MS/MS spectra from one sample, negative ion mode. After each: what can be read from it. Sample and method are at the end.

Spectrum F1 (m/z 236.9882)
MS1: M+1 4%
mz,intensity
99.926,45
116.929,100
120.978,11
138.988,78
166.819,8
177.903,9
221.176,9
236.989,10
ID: Likely inorganic or metal-containing ion. RT 836 s. CE 77.

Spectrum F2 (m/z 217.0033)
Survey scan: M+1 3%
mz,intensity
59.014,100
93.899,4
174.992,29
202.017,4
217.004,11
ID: Neutral losses: C2H2O to 174.992. Tentative formulas, best first: C4H11O6P2- 0.14. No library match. RT 836 s. CE 77.

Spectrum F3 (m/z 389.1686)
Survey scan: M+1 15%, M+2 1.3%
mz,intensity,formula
88.041,13,C3H6NO2-
126.056,6,C6H8NO2-
127.051,6,C5H7N2O2-
127.088,7,C6H11N2O-
128.036,23,C5H6NO3-
128.072,31,C6H10NO2-
145.098,12,C6H13N2O2-
155.083,6,C7H11N2O2-
171.078,11,C7H11N2O3-
189.088,100,C7H13N2O4-
199.073,14,C8H11N2O4-
303.372,6,
371.157,10,C15H23N4O7- (loss of H2O)
389.167,16,C15H25N4O8- precursor
ID: Likely alanyl-gamma-glutamyl-meso-diaminopimelic acid, CC(N)C(=O)NC(CCC(=O)NC(CCCC(N)C(=O)O)C(=O)O)C(=O)O or a close isomer (C15H26N4O8, [M-H]-). RT 833 s. CE 77.
Chance of each structure for C15H26N4O8 [M-H]-: alanyl-gamma-glutamyl-meso-diaminopimelic acid, CC(N)C(=O)NC(CCC(=O)NC(CCCC(N)C(=O)O)C(=O)O)C(=O)O: 0.74; CC(N)C(=O)NC(CCC(=O)O)C(=O)NC(CCCC(N)C(=O)O)C(=O)O: 0.05; something else: 0.21

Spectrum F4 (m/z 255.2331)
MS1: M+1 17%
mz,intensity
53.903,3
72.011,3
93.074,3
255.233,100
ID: Composition C16H31O2-; not identified further. RT 835 s. CE 77.

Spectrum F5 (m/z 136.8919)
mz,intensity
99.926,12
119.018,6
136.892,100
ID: Likely inorganic or metal-containing ion. This scan alone may not settle the call. The spectrum may be mixed. RT 833 s. CE 77.

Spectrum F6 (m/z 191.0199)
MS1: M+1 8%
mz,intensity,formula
85.030,55,C4H5O2-
87.009,60,C3H3O3-
101.996,14,
111.009,100,C5H3O3- (loss of CH4O4)
ID: Likely Citric acid, O=C(O)CC(O)(CC(=O)O)C(=O)O or a close isomer (C6H8O7, [M-H]-). Likely class: Carboxylic acids and derivatives. RT 835 s. CE 77.
Chance of each structure for C6H8O7 [M-H]-: Citric acid, O=C(O)CC(O)(CC(=O)O)C(=O)O: 0.44; something else: 0.56

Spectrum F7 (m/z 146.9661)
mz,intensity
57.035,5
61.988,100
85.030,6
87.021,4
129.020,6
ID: Formula: undetermined. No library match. RT 833 s. CE 77.

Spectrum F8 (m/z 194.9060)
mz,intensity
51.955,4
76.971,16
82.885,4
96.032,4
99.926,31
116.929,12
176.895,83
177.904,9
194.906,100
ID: Likely inorganic or metal-containing ion. RT 838 s. CE 77.

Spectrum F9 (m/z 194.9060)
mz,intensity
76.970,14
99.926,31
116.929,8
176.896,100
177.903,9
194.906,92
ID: Likely inorganic or metal-containing ion. RT 832 s. CE 77.

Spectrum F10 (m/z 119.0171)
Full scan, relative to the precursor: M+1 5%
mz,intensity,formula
49.924,5,
51.012,5,
59.967,9,
60.975,14,CHOS- (loss of C3H6O)
76.970,69,CHO2S- (loss of C3H6)
101.007,12,C4H5OS- (loss of H2O)
119.017,100,C4H7O2S- precursor
ID: Best ion formula, uncertain: C4H7O2S-. Likely class: Sulfonyls. RT 832 s. CE 77.

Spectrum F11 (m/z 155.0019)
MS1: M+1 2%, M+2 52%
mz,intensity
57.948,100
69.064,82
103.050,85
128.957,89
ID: Best ion formula, uncertain: C3H7O5S-. This scan alone may not settle the call. Much of the strong signal is not assigned to this ion. RT 832 s. CE 77.

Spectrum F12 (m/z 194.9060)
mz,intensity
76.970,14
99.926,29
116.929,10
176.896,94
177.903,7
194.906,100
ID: Likely inorganic or metal-containing ion. RT 835 s. CE 77.

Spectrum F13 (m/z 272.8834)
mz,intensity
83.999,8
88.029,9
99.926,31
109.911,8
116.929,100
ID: Likely inorganic or metal-containing ion. RT 830 s. CE 77.

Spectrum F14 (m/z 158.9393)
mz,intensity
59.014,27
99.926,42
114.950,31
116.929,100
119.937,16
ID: Likely inorganic or metal-containing ion. RT 838 s. CE 77.

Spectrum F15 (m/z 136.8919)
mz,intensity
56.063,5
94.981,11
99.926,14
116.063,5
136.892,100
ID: Likely inorganic or metal-containing ion. The spectrum may be mixed. RT 829 s. CE 77.

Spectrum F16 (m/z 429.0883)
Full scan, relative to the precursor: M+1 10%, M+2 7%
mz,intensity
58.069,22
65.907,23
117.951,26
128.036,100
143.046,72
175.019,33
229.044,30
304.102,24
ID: Formula: undetermined. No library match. RT 836 s. CE 77.

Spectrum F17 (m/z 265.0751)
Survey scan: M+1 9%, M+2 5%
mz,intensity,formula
57.989,27,
59.014,100,C2H3O2-
96.960,37,HO4S-
165.878,27,
171.007,37,
ID: Composition C10H17O6S-; not identified further. This scan alone may not settle the call. RT 832 s. CE 77.

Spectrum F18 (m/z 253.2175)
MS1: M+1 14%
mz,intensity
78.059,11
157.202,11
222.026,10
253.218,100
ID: Composition C16H29O2-; not identified further. RT 833 s. CE 77.

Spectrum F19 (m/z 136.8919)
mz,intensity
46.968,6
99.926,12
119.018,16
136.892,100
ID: Likely inorganic or metal-containing ion. This scan alone may not settle the call. The spectrum may be mixed. RT 837 s. CE 77.

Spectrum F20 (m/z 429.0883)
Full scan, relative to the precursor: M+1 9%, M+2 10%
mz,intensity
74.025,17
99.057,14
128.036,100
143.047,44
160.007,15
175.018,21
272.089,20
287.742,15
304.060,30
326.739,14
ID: Tentative formulas, best first: C19H17N4O6S- 0.18. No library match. RT 832 s. CE 77.

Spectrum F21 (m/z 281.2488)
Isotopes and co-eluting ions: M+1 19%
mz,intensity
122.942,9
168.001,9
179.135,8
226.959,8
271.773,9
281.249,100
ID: Composition C18H33O2-; not identified further. RT 835 s. CE 77.

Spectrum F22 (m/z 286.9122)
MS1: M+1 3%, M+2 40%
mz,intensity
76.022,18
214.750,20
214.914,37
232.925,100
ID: Likely inorganic or metal-containing ion. RT 829 s. CE 77.

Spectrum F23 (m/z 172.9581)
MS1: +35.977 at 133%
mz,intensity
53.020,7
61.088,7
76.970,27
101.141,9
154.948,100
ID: Likely inorganic or metal-containing ion. RT 831 s. CE 77.

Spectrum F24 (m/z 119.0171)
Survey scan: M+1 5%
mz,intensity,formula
57.975,5,
59.967,14,
60.975,17,CHOS- (loss of C3H6O)
76.970,75,CHO2S- (loss of C3H6)
88.865,6,
89.917,5,
119.017,100,C4H7O2S- precursor
ID: Best ion formula, uncertain: C4H7O2S-. Likely class: Sulfonyls. RT 836 s. CE 77.

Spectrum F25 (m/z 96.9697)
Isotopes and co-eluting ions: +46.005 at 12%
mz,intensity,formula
78.959,100,CClO2- (loss of H2O)
79.957,8,
83.084,5,
89.946,4,
96.970,28,CH2ClO3- precursor
ID: Best ion formula, uncertain: CH2ClO3-. RT 836 s. CE 77.
Chance of each structure for CH3ClO3 [M-H]-: chloromethanetriol, OC(O)(O)Cl: 0.26; something else: 0.74

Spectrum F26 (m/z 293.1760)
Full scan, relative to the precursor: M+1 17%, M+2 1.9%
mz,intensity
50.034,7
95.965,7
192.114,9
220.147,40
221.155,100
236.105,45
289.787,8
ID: Tentative formulas, best first: C17H25O4- 0.90. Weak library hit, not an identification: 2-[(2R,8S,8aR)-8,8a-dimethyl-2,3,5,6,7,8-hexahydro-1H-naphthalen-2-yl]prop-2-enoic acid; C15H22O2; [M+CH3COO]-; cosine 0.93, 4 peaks. RT 836 s. CE 77.

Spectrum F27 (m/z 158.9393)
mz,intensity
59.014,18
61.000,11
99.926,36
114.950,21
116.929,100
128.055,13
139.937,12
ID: Likely inorganic or metal-containing ion. RT 834 s. CE 77.

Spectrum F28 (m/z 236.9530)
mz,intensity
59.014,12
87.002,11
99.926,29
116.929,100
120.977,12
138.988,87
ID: Likely inorganic or metal-containing ion. The spectrum may be mixed. RT 837 s. CE 77.

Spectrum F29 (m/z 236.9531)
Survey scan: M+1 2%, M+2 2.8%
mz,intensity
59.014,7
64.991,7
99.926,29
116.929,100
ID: Likely inorganic or metal-containing ion. This scan alone may not settle the call. RT 829 s. CE 77.

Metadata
Acquired on: Thermo Orbitrap Exploris 240
Run type: pooled QC
Sample metadata: material: Bacterial cells
Title: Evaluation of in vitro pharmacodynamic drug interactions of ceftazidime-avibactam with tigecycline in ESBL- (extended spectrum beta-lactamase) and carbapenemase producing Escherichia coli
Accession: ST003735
